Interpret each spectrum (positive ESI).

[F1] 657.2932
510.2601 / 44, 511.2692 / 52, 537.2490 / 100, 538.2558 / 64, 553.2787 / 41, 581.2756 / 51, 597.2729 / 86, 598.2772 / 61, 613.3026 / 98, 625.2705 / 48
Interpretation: Losses from the precursor: CO2 to 613.3026, C2H4O2 to 597.2729. Observed at 12.3 min.

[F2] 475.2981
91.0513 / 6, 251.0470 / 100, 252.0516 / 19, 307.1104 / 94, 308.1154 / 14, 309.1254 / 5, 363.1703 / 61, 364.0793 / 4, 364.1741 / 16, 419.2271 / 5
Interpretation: C28H44O4P+; most likely C28H43O4P as [M+H]+. No structure assigned. Likely class: Organic phosphoric acids and derivatives. Confidence 0.89. Observed at 9.9 min.
Peaks: m/z 251.0470 C12H12O4P+ | m/z 307.1104 C16H20O4P+ | m/z 309.1254 C16H22O4P+ | m/z 363.1703 C20H28O4P+
Candidates for C28H43O4P [M+H]+, with the chance of each: bis(2,4-ditert-butylphenyl) hydrogen phosphate, CC(C)(C)c1ccc(OP(=O)(O)Oc2ccc(C(C)(C)C)cc2C(C)(C)C)c(C(C)(C)C)c1, p=0.30 | bis(2,6-ditert-butylphenyl) hydrogen phosphate, CC(C)(C)c1cccc(C(C)(C)C)c1OP(=O)(O)Oc1c(C(C)(C)C)cccc1C(C)(C)C, p=0.07 | CC(C)(C)CC(C)(C)c1ccc(OP(=O)(O)Oc2ccc(C(C)(C)CC(C)(C)C)cc2)cc1, p=0.04 | bis(3,5-ditert-butylphenyl) hydrogen phosphate, CC(C)(C)c1cc(OP(=O)(O)Oc2cc(C(C)(C)C)cc(C(C)(C)C)c2)cc(C(C)(C)C)c1, p=0.03 | not listed, p=0.56

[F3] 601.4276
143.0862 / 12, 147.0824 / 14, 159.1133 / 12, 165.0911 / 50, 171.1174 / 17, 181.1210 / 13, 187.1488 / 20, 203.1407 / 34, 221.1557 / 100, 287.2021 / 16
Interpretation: Best ion formula, uncertain: C40H57O4+. This scan alone may not settle the call. Observed at 12.8 min.

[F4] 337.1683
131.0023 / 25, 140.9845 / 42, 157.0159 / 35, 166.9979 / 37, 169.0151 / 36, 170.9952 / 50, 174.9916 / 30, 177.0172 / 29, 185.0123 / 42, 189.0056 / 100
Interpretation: Reads as metal adduct ion. Confidence 0.71. Observed at 10.8 min.

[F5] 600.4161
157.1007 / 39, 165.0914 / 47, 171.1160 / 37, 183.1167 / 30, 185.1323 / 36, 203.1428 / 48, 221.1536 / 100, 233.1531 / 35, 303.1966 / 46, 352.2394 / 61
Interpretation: Fragments with one fitting formula: 157.1007 C12H13+. Observed at 10.4 min.

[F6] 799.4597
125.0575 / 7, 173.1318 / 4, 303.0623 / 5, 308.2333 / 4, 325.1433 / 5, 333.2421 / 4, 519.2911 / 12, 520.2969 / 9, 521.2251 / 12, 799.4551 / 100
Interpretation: C43H68NaO12+; most likely C43H68O12 as [M+Na]+. No structure assigned. This scan alone may not settle the call. Confidence 0.72. Observed at 11.0 min.
Peaks: m/z 125.0575 C5H10NaO2+ | m/z 173.1318 C13H17+ | m/z 519.2911 C27H44NaO8+ | m/z 799.4551 C43H68NaO12+ (precursor)

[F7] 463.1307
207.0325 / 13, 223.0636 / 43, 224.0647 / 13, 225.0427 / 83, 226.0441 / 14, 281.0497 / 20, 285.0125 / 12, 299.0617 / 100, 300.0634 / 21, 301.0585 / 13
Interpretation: No annotation. Observed at 10.0 min.

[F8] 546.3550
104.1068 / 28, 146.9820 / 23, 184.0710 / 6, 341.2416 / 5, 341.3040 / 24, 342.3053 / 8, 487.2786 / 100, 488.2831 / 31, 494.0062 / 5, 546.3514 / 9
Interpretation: A weak lead: LPC 18:0, C26H54NO7P, [M+Na]+. Confidence 0.52. Observed at 8.5 min.
Peaks: m/z 104.1068 C5H14NO+ | m/z 146.9820 C2H5NaO4P+ | m/z 341.3040 C21H41O3+ | m/z 487.2786 C23H45NaO7P+ (loss of C3H9N) | m/z 546.3514 C26H54NNaO7P+ (precursor)

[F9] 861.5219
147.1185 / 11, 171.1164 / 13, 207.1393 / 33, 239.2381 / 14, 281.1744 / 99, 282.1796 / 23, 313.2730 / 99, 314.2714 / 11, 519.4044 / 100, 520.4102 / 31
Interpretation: Fragments with one fitting formula: 171.1164 C13H15+. Observed at 10.6 min.

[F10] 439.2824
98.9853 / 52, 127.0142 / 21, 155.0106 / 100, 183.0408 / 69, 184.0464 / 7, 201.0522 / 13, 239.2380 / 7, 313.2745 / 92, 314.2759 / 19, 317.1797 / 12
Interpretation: [M+H]+ of C21H43O7P; a weak lead is CCCCCCCCCCCCCCCC(=O)OCC(O)COP(=O)(O)OCC or something close to it. Likely class: Glycerophospholipids. Confidence 0.53. Observed at 8.8 min.
Peaks: m/z 98.9853 H4O4P+ | m/z 155.0106 C3H8O5P+ | m/z 183.0408 C5H12O5P+ | m/z 201.0522 C5H14O6P+ | m/z 239.2380 C16H31O+ | m/z 313.2745 C19H37O3+
Candidates for C21H43O7P [M+H]+, with the chance of each: CCCCCCCCCCCCCCCC(=O)OCC(O)COP(=O)(O)OCC, p=0.39 | CCCCCCCCCCCCCCCC(=O)OCC(O)COP(=O)(OC)OC, p=0.07 | not listed, p=0.54

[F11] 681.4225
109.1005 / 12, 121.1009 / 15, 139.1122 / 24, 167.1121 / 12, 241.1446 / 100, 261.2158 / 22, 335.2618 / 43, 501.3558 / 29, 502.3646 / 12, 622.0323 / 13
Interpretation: Best ion formula, uncertain: C37H61O11+. Confidence 0.55. Observed at 9.4 min.
Peaks: m/z 109.1005 C8H13+ | m/z 121.1009 C9H13+ | m/z 139.1122 C9H15O+ | m/z 241.1446 C13H21O4+ | m/z 501.3558 C31H49O5+ | m/z 502.3646 C31H50O5+•

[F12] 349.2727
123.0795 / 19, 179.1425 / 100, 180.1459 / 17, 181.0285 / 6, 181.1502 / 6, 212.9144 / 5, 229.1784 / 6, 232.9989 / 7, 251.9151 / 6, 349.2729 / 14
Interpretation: [M+H]+ of C22H36O3; a weak lead is 12,15-Epoxy-13,14-dimethyleicosa-10,12,14-trienoic acid, CCCCCc1oc(C=CCCCCCCCCC(=O)O)c(C)c1C or something close to it. Confidence 0.51. Observed at 11.0 min.
Peaks: m/z 123.0795 C8H11O+ | m/z 179.1425 C12H19O+ | m/z 229.1784 C13H25O3+ | m/z 349.2729 C22H37O3+ (precursor)
Candidates for C22H36O3 [M+H]+, with the chance of each: 12,15-Epoxy-13,14-dimethyleicosa-10,12,14-trienoic acid, CCCCCc1oc(C=CCCCCCCCCC(=O)O)c(C)c1C, p=0.31 | 10-(4-octylfuran-3-yl)dec-8-enoic acid, CCCCCCCCc1cocc1CC=CCCCCCCC(=O)O, p=0.04 | not listed, p=0.65

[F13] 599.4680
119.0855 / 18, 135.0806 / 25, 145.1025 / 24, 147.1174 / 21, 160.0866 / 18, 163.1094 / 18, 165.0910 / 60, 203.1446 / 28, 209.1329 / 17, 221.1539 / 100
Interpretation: Best ion formula, uncertain: C38H63O5+. This scan alone may not settle the call. Confidence 0.81. Observed at 12.8 min.
Peaks: m/z 119.0855 C9H11+ | m/z 135.0806 C9H11O+ | m/z 147.1174 C11H15+ | m/z 165.0910 C10H13O2+ | m/z 203.1446 C14H19O+ | m/z 209.1329 C16H17+ | m/z 221.1539 C14H21O2+

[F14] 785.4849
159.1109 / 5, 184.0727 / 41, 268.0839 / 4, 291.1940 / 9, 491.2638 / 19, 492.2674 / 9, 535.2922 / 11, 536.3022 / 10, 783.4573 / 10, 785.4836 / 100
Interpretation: No annotation. Observed at 12.0 min.

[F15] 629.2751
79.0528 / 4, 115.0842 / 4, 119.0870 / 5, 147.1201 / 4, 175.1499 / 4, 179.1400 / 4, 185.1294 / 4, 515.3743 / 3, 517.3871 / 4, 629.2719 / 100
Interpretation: Best ion formula, uncertain: C36H38N4NaO5+. Another ion of the same compound would help confirm this. Observed at 13.1 min.

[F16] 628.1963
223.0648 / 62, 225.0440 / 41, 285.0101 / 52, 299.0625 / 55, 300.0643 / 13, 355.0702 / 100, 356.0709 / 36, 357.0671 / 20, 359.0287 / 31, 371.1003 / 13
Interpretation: Reads as siloxane background ion. Confidence 0.95. Observed at 13.2 min.

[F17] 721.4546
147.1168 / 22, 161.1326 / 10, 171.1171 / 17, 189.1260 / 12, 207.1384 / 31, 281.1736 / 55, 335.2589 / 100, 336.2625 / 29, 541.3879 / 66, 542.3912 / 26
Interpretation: Losses from the precursor: C6H12O6 to 541.3879. Fragments with one fitting formula: 171.1171 C13H15+, 161.1326 C12H17+, 147.1168 C11H15+. Observed at 10.6 min.

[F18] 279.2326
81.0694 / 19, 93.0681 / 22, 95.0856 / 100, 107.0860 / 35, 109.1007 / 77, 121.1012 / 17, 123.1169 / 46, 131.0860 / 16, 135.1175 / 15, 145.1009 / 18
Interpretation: Probably FA 18:3, C18H30O2, as [M+H]+. Confidence 0.79. Observed at 9.8 min.
Peaks: m/z 81.0694 C6H9+ | m/z 95.0856 C7H11+ | m/z 107.0860 C8H11+ | m/z 109.1007 C8H13+ | m/z 121.1012 C9H13+ | m/z 123.1169 C9H15+ | m/z 131.0860 C10H11+ | m/z 135.1175 C10H15+ | m/z 145.1009 C11H13+

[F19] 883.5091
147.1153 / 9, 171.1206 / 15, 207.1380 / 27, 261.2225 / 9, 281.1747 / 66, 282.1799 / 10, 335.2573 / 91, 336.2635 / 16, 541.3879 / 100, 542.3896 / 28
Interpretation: C46H75O16+; most likely C46H74O16 as [M+H]+. No structure assigned. Confidence 0.82. Observed at 9.0 min.
Peaks: m/z 207.1380 C13H19O2+ | m/z 261.2225 C18H29O+ | m/z 281.1747 C16H25O4+ | m/z 335.2573 C21H35O3+ | m/z 541.3879 C34H53O5+

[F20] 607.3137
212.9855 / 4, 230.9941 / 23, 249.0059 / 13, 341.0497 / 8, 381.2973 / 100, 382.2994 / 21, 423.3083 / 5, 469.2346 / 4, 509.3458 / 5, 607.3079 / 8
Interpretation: Probably SQMG 18:0, C27H52O11S, as [M+Na]+. Confidence 0.87. Observed at 8.3 min.
Peaks: m/z 341.0497 C9H18NaO10S+ | m/z 381.2973 C21H42NaO4+ | m/z 509.3458 C27H50NaO7+ (loss of H2O4S) | m/z 607.3079 C27H52NaO11S+ (precursor)

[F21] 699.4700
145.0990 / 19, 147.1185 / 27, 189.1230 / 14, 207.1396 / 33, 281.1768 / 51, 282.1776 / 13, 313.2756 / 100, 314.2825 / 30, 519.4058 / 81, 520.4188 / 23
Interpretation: Losses from the precursor: C6H12O6 to 519.4058. Observed at 10.5 min.

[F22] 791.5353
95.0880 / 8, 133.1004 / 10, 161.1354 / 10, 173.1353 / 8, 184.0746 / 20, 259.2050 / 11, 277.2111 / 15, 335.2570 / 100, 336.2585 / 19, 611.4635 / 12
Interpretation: Best ion formula, uncertain: C45H75O11+. This scan alone may not settle the call. Confidence 0.71. Observed at 13.0 min.
Peaks: m/z 133.1004 C10H13+ | m/z 259.2050 C18H27O+ | m/z 335.2570 C21H35O3+ | m/z 611.4635 C39H63O5+
Candidates for C45H74O11 [M+H]+, with the chance of each: oligomycin A, CCC1C=CC=CCC(C)C(O)C(C)(O)C(=O)C(C)C(O)C(C)C(=O)C(C)C(O)C(C)C=CC(=O)OC2C(C)C(CC1)OC1(CCC(C)C(CC(C)O)O1)C2C, p=0.14 | not listed, p=0.86

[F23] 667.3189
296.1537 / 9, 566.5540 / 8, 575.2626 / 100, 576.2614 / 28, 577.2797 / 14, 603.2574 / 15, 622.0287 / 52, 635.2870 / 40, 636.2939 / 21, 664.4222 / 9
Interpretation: C38H43N4O7+; most likely C38H42N4O7 as [M+H]+. No structure assigned. This scan alone may not settle the call. Confidence 0.76. Observed at 11.5 min.
Peaks: m/z 577.2797 C35H37N4O4+ (loss of C3H6O3) | m/z 603.2574 C36H35N4O5+ (loss of C2H8O2) | m/z 635.2870 C37H39N4O6+ (loss of CH4O) | m/z 636.2939 C37H40N4O6+•

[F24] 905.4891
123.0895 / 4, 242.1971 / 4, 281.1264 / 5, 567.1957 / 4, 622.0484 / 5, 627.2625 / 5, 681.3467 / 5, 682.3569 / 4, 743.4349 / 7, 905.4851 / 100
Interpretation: Best ion formula, uncertain: C46H74NaO16+. Confidence 0.74. Observed at 9.0 min.
Peaks: m/z 567.1957 C23H35O16+ | m/z 743.4349 C40H64NaO11+ | m/z 905.4851 C46H74NaO16+ (precursor)

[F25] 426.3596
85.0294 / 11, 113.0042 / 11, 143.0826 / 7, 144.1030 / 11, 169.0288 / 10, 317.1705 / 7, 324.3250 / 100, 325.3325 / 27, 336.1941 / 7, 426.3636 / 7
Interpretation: Best ion formula, uncertain: C25H48NO4+. Likely class: Fatty Acyls. Confidence 0.74. Observed at 8.5 min.
Peaks: m/z 85.0294 C4H5O2+ | m/z 144.1030 C7H14NO2+ | m/z 324.3250 C21H42NO+

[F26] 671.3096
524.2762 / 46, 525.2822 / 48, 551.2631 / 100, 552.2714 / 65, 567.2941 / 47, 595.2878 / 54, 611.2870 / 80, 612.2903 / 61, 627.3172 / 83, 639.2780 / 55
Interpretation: Losses from the precursor: CO2 to 627.3172, C2H4O2 to 611.2870. Observed at 12.8 min.

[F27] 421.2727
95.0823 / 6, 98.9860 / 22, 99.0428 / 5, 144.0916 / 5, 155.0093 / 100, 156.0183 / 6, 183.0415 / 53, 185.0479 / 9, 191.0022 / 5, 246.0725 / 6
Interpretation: Best ion formula, uncertain: C21H42O6P+. This scan alone may not settle the call. Observed at 8.7 min.

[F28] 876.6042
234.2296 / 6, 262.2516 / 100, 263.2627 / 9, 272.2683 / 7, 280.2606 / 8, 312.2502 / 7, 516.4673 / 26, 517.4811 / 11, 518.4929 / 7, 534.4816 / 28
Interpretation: A weak lead: Hex2Cer 34:2;O3, C46H85NO14, [M+H]+. This scan alone may not settle the call. Confidence 0.85. Observed at 12.9 min.
Peaks: m/z 262.2516 C18H32N+ | m/z 517.4811 C31H65O5+ | m/z 518.4929 C34H64NO2+

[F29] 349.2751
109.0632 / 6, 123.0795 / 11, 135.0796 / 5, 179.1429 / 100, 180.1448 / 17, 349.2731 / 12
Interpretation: C22H37O3+; most likely C22H36O3 as [M+H]+. No structure assigned. This scan alone may not settle the call. Confidence 0.77. Observed at 8.7 min.
Peaks: m/z 123.0795 C8H11O+ | m/z 135.0796 C9H11O+ | m/z 179.1429 C12H19O+ | m/z 349.2731 C22H37O3+ (precursor)
Candidates for C22H36O3 [M+H]+, with the chance of each: CCCC=Cc1oc(CCCCCCCCCCC(=O)O)c(C)c1C, p=0.30 | not listed, p=0.70

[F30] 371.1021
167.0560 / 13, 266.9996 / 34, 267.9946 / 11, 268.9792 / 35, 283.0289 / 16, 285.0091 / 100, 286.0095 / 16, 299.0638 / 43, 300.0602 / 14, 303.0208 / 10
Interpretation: Reads as siloxane background ion. Confidence 0.95. Observed at 11.8 min.

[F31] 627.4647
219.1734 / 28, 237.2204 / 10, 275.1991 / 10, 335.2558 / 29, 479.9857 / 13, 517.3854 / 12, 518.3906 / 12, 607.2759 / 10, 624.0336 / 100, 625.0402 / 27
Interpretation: Not annotated. Observed at 12.5 min.

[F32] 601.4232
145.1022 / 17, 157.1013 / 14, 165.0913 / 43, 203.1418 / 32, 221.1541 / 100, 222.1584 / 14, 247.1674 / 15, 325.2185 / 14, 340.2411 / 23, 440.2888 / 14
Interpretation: Best ion formula, uncertain: C40H57O4+. Confidence 0.79. Observed at 12.2 min.
Peaks: m/z 145.1022 C11H13+ | m/z 157.1013 C12H13+ | m/z 165.0913 C10H13O2+ | m/z 203.1418 C14H19O+ | m/z 221.1541 C14H21O2+ | m/z 325.2185 C22H29O2+ | m/z 340.2411 C23H32O2+•

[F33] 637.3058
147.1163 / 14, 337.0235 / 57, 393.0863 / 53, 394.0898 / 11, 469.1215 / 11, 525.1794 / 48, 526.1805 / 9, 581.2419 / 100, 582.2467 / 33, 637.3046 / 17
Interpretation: Best ion formula, uncertain: C33H51O8P2+. Confidence 0.58. Observed at 11.4 min.
Peaks: m/z 147.1163 C11H15+ | m/z 337.0235 C11H15O8P2+ | m/z 393.0863 C15H23O8P2+ | m/z 525.1794 C25H35O8P2+ | m/z 581.2419 C29H43O8P2+ (loss of C4H8) | m/z 637.3046 C33H51O8P2+ (precursor)
Candidates for C33H50O8P2 [M+H]+, with the chance of each: CC(C)(C)c1ccc(OP2(=O)OCC3(CO2)COP(=O)(Oc2ccc(C(C)(C)C)cc2C(C)(C)C)OC3)c(C(C)(C)C)c1, p=0.47 | not listed, p=0.53

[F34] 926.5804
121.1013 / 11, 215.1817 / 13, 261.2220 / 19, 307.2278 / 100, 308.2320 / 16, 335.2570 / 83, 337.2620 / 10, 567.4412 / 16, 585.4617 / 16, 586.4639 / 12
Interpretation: Probably PI 40:7, C49H81O13P, as [M+NH4]+. Confidence 0.74. Observed at 12.4 min.
Peaks: m/z 121.1013 C9H13+ | m/z 261.2220 C18H29O+ | m/z 307.2278 C19H31O3+ | m/z 335.2570 C21H35O3+ | m/z 585.4617 C34H66O5P+ | m/z 586.4639 C33H65NO5P+

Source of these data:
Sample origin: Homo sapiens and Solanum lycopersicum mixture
MS platform: maXis
Study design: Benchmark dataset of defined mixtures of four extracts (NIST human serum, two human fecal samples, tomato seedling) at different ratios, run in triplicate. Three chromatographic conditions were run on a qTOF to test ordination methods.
Sample: material: mixture of human serum (NIST SRM 1950), human fecal extracts and tomato seedling extract; extract: 70/30 methanol/water, SPE Oasis HLB; serum percent: 25
Data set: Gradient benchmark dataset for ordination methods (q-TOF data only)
